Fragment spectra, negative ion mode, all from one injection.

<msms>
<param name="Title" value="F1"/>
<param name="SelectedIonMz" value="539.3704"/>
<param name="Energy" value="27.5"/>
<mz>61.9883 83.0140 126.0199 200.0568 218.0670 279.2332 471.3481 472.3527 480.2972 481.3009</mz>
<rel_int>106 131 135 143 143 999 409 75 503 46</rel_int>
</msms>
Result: Precursor loses C3H9N to 480.2972. By mass alone: 126.0199 C5H4NO3-, 83.0140 C4H3O2-.

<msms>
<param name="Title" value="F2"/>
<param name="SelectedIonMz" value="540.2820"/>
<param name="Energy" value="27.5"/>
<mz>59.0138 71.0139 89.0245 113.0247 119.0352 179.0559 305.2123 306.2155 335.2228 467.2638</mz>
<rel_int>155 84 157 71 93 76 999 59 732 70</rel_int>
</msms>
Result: By mass alone: 119.0352 C4H7O4-, 113.0247 C5H5O3-, 89.0245 C3H5O3-, 71.0139 C3H3O2-, 59.0138 C2H3O2-.

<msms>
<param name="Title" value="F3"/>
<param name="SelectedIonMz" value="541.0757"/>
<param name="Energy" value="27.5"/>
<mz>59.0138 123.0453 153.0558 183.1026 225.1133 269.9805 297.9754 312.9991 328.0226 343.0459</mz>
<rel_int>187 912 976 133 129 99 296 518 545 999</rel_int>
<ion>"C2H3O2-" "C7H7O2-" "C8H9O3-" "C10H15O3-" "C12H17O4-" "" "" "" "" "C17H11O8-"</ion>
</msms>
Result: Best ion formula, uncertain: C23H22ClO13-. Estimated probability 0.60.

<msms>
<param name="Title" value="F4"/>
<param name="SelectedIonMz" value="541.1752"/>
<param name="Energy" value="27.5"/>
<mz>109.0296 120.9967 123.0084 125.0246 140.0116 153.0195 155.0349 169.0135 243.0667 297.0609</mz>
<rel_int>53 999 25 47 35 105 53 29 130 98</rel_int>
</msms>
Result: Formula candidates: C25H33O11S- (score 0.52, explains 93%); C27H30N2O8P- (score 0.11, explains 96%). If right, neutral C25H34O11S, [M-H]-. Assuming C25H33O11S-: assigned ions: 297.0609 C13H13O8-, 243.0667 C14H11O4-, 155.0349 C7H7O4-, 153.0195 C7H5O4-, 125.0246 C6H5O3-, 120.9967 C3H5O3S-, 109.0296 C6H5O2-.

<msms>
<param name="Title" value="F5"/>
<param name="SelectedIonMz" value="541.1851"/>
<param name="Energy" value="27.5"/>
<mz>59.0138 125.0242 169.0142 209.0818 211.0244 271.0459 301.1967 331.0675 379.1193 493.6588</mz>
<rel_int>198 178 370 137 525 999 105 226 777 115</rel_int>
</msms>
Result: By mass alone: 125.0242 C6H5O3-, 59.0138 C2H3O2-.

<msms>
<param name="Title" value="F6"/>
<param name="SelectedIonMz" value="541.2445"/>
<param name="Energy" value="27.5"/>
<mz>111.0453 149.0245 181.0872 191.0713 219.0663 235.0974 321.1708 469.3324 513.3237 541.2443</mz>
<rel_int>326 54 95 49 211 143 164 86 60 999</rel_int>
<ion>"C6H7O2-" "C8H5O3-" "C10H13O3-" "C11H11O3-" "C12H11O4-" "C13H15O4-" "C18H25O5-" "" "" "C30H37O9- precursor"</ion>
</msms>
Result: Best ion formula, uncertain: C30H37O9-. Estimated probability 0.60.

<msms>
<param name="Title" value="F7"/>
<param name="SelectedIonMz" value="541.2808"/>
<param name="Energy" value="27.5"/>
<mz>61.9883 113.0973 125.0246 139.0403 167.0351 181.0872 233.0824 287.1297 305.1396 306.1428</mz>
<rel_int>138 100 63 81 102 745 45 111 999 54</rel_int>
<ion>"" "C7H13O-" "C6H5O3-" "C7H7O3-" "C8H7O4-" "C10H13O3-" "C13H13O4-" "C17H19O4-" "C17H21O5-" ""</ion>
</msms>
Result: Best ion formula, uncertain: C31H41O8-. Estimated probability 0.58.

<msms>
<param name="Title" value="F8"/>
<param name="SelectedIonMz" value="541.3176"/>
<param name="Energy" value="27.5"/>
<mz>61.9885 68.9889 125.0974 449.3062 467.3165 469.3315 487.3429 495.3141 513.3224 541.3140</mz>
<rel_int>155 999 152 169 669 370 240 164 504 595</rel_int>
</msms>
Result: Precursor loses CO to 513.3224, CH2O2 to 495.3141, C2H2O3 to 467.3165. By mass alone: 125.0974 C8H13O-.

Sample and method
Source given for the study: Callistemon rigidus
MS platform: Q Exactive
Dataset: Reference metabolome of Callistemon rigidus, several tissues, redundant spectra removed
